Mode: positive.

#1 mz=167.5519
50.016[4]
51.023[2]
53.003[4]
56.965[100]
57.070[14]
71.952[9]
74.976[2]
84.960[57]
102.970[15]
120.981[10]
Reads as inorganic or metal-containing ion. tR 8.4 min.

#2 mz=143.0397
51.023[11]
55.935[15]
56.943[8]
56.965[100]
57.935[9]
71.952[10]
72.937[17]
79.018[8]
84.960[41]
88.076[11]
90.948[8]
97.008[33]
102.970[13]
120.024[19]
Unassigned. tR 9.2 min.

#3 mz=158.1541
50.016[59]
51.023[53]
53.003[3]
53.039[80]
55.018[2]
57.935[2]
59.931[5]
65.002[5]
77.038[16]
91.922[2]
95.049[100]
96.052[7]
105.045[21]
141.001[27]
No confident match or formula. tR 12.1 min.

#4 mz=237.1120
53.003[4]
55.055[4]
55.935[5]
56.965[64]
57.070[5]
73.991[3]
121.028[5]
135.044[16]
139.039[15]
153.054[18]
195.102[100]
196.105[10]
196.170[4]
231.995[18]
Likely formula C13H16O4 ([M+H]+, ion C13H17O4+). tR 9.8 min.
Peaks: m/z 55.055 C4H7+; m/z 57.070 C4H9+; m/z 121.028 C7H5O2+; m/z 135.044 C8H7O2+; m/z 139.039 C7H7O3+ loss of C6H10O; m/z 153.054 C8H9O3+ loss of C5H8O; m/z 195.102 C11H15O3+ loss of C2H2O

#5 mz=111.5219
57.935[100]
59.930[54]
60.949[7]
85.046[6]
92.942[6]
Reads as inorganic or metal-containing ion. tR 11.5 min.

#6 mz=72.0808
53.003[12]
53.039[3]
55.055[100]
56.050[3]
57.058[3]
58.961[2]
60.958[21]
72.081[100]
Composition C4H10N+; not identified further. tR 9.9 min.
Peaks: m/z 55.055 C4H7+ loss of NH3; m/z 72.081 C4H10N+ (precursor)

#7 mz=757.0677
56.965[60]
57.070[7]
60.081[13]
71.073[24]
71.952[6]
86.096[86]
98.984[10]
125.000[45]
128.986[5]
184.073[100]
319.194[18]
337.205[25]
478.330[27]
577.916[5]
Small ions: 86.096 C5H12N+, 60.081 C3H10N+, 57.070 C4H9+. tR 12.9 min.

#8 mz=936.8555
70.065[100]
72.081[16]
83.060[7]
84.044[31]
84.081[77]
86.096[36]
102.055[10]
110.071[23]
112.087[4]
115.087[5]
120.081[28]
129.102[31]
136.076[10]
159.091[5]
Small ions: 159.091 C10H11N2+, 136.076 C8H10NO+, 129.102 C6H13N2O+, 120.081 C8H10N+, 110.071 C5H8N3+, 102.055 C4H8NO2+, 86.096 C5H12N+, 84.081 C5H10N+, 84.044 C4H6NO+, 83.060 C4H7N2+, 72.081 C4H10N+, 70.065 C4H8N+. tR 8.9 min.

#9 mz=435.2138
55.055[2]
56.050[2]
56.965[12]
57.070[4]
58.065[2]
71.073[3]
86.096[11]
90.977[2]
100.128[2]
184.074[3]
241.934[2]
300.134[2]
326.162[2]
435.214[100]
Small ions: 86.096 C5H12N+, 58.065 C3H8N+, 57.070 C4H9+, 56.050 C3H6N+, 55.055 C4H7+. tR 10.6 min.

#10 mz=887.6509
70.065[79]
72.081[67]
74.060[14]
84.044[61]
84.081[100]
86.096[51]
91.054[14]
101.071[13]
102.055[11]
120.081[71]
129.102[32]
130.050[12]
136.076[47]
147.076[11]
Small ions: 147.076 C5H11N2O3+, 136.076 C8H10NO+, 130.050 C5H8NO3+, 129.102 C6H13N2O+, 120.081 C8H10N+, 102.055 C4H8NO2+, 101.071 C4H9N2O+, 91.054 C7H7+, 86.096 C5H12N+, 84.081 C5H10N+, 84.044 C4H6NO+, 74.060 C3H8NO+, 72.081 C4H10N+, 70.065 C4H8N+. tR 9.1 min.

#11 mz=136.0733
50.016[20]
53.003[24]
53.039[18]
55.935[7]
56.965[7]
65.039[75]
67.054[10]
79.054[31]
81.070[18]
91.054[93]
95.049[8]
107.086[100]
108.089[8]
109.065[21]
Composition C6H11NNaO+; not identified further. Another ion of the same compound would help confirm this. tR 11.4 min.

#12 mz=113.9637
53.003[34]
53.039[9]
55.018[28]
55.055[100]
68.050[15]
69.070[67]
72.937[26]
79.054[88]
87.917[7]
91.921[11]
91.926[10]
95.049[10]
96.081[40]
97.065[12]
Probably not a sample metabolite as such: iron adduct ion, FeC2H4NO+. tR 11.6 min.

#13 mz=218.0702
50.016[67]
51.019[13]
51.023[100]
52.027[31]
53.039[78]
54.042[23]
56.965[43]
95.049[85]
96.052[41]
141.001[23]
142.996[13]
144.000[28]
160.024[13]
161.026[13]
Small ions: 95.049 C6H7O+, 53.039 C4H5+, 51.023 C4H3+. tR 8.9 min.

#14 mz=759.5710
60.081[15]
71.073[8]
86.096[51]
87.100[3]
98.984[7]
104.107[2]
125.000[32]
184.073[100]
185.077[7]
Small ions: 86.096 C5H12N+, 60.081 C3H10N+. tR 9.5 min.

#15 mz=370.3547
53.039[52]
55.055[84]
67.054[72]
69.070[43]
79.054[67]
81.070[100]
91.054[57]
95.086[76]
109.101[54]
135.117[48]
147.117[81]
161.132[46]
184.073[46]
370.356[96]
Small ions: 161.132 C12H17+, 147.117 C11H15+, 135.117 C10H15+, 109.101 C8H13+, 95.086 C7H11+, 91.054 C7H7+, 81.070 C6H9+, 79.054 C6H7+, 69.070 C5H9+, 67.054 C5H7+, 55.055 C4H7+, 53.039 C4H5+. tR 11.2 min.

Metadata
Organism or sample type: Homo sapiens
MS platform: Q Exactive
This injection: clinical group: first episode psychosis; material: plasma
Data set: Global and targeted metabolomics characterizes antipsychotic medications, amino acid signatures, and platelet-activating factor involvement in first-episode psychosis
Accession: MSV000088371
